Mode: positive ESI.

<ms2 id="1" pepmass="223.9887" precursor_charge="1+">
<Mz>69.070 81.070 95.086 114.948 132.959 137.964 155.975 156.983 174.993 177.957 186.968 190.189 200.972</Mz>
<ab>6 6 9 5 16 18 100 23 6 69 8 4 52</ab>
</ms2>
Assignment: Reads as inorganic or metal-containing ion. tR 458 s.

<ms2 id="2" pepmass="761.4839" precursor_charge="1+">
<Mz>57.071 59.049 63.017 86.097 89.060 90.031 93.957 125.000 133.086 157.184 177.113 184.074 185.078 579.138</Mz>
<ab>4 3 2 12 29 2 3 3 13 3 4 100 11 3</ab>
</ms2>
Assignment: By mass alone: 133.086 C6H13O3+, 89.060 C4H9O2+, 86.097 C5H12N+. tR 457 s.

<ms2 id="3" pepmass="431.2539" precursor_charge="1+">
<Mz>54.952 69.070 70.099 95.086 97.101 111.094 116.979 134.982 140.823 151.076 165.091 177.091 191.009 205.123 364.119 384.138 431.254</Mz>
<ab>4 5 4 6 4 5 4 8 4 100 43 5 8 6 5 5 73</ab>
<assignment>"" "C5H9+" "" "C7H11+" "" "" "" "" "" "C9H11O2+" "C10H13O2+" "C11H13O2+" "" "C13H17O2+" "" "" "C24H35N2O5+ (precursor)"</assignment>
</ms2>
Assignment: Ion formula probably C24H35N2O5+. This scan alone may not settle the call. tR 458 s.

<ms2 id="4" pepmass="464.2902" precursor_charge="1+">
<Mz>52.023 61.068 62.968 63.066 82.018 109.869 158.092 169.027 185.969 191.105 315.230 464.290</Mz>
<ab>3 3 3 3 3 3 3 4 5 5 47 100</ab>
<assignment>"" "" "" "" "" "" "C6H12N3O2+" "" "" "" "C19H29N3O+•" "C28H38N3O3+ (precursor)"</assignment>
</ms2>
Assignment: [M+H]+ of C28H37N3O3; best candidate, uncertain: Bilastine, CCOCCn1c(C2CCN(CCc3ccc(C(C)(C)C(=O)O)cc3)CC2)nc2ccccc21. tR 457 s.

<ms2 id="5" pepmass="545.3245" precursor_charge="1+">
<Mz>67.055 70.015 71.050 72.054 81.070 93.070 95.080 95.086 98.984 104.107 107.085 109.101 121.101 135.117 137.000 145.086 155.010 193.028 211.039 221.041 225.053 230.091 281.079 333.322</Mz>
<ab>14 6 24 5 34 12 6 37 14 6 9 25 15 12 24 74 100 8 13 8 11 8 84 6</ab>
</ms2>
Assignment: By mass alone: 145.086 C7H13O3+, 135.117 C10H15+, 121.101 C9H13+, 109.101 C8H13+, 107.085 C8H11+, 104.107 C5H14NO+, 95.086 C7H11+, 93.070 C7H9+, 81.070 C6H9+, 71.050 C4H7O+, 67.055 C5H7+. tR 456 s.

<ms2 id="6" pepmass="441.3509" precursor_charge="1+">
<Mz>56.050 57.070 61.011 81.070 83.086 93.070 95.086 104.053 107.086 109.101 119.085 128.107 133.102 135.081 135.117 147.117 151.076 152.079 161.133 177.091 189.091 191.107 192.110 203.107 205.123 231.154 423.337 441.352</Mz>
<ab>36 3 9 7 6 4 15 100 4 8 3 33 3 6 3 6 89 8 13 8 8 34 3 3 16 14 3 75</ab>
<assignment>"C3H6N+" "" "C2H5S+" "C6H9+" "C6H11+" "" "C7H11+" "C4H10NS+" "" "C8H13+" "" "C7H14NO+" "" "C9H11O+" "" "C11H15+" "C9H11O2+" "" "C12H17+" "C11H13O2+" "C12H13O2+" "C12H15O2+" "" "" "C13H17O2+" "C11H23N2OS+" "" "C25H49N2O2S+ (precursor)"</assignment>
</ms2>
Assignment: Ion formula probably C25H49N2O2S+. This ion alone may not settle the call. tR 454 s.

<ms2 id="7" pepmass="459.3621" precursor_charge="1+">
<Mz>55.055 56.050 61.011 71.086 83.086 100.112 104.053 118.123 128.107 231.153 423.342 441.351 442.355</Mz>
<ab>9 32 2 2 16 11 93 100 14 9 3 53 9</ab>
<assignment>"C4H7+" "C3H6N+" "" "" "C6H11+" "C6H14N+" "C4H10NS+" "C6H16NO+" "C7H14NO+" "C11H23N2OS+" "" "C25H49N2O2S+ loss of H2O" ""</assignment>
</ms2>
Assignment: Ion C25H51N2O3S+, likely [M+H]+ of C25H50N2O3S; structure open. Class: Carboxylic acids and derivatives. tR 454 s.
Chance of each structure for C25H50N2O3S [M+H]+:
  CCCCCCCCCCCCCC(=O)NC(CCSC)C(=O)NC(CO)CC(C)C (in silico) 10%
  not listed 90%

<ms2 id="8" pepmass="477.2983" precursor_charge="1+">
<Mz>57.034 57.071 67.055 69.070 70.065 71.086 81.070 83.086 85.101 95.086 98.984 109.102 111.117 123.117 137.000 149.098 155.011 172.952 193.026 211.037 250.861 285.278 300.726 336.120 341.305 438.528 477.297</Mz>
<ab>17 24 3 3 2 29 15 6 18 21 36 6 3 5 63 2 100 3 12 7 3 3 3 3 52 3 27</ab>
<assignment>"C3H5O+" "C4H9+" "" "" "" "C5H11+" "C6H9+" "C6H11+" "C6H13+" "C7H11+" "H4O4P+" "C8H13+" "" "C9H15+" "C3H6O4P+" "" "C3H8O5P+" "" "C6H10O5P+" "C6H12O6P+" "" "" "" "" "C21H41O3+ loss of C3H5O4P" "" "C24H46O7P+ (precursor)"</assignment>
</ms2>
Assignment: Ion formula probably C24H46O7P+. This ion alone may not settle the call. tR 454 s.

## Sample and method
Source: Mus musculus
Instrument: Q Exactive
Study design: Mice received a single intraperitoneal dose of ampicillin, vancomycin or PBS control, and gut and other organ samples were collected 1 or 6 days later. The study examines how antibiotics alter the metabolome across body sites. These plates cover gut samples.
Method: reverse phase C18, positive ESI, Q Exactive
Material: caecum
Extract: methanol-water (1:1)
Data set: ABX 3D Mouse Plates 1-16
Keywords: 3DMouse
